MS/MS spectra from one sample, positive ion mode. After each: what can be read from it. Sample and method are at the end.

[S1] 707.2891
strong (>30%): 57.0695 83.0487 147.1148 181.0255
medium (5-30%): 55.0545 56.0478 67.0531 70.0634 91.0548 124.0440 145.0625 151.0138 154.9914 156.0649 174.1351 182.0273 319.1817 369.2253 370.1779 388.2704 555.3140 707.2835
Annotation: By mass alone: 70.0634 C4H8N+, 57.0695 C4H9+, 56.0478 C3H6N+, 55.0545 C4H7+. Eluted at 2.9 min.

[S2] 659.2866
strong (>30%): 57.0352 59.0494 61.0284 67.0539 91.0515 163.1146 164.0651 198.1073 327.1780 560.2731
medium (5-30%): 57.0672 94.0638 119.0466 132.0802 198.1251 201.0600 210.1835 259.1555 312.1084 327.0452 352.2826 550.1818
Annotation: By mass alone: 61.0284 C2H5O2+, 59.0494 C3H7O+. Eluted at 2.8 min.

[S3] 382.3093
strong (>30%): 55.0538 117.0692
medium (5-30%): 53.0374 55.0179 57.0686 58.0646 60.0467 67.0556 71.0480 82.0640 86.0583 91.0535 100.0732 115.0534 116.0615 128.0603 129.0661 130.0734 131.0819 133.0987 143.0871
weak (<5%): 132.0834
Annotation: Best ion formula, uncertain: C26H40NO+. Estimated probability 0.63. Eluted at 2.8 min.
Peaks: 117.0692 C9H9+ | 115.0534 C9H7+ | 91.0535 C7H7+ | 86.0583 C4H8NO+ | 82.0640 C5H8N+ | 71.0480 C4H7O+ | 67.0556 C5H7+ | 58.0646 C3H8N+ | 57.0686 C4H9+ | 55.0538 C4H7+ | 55.0179 C3H3O+ | 53.0374 C4H5+
Structure candidates for C26H39NO [M+H]+, most likely first: CC(C)c1ccc2c(c1)CCC1C(C)(C(=O)NC3CCCCC3)CCCC21C (18%) | none of these (82%)

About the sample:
Source: Antarctic bacteria
Mass spectrometer: Agilent QTOF
This injection: medium: IMA
Dataset: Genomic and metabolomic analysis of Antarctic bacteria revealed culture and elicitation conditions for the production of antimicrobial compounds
Tags: Metabolome, Antarctic, Bacteria
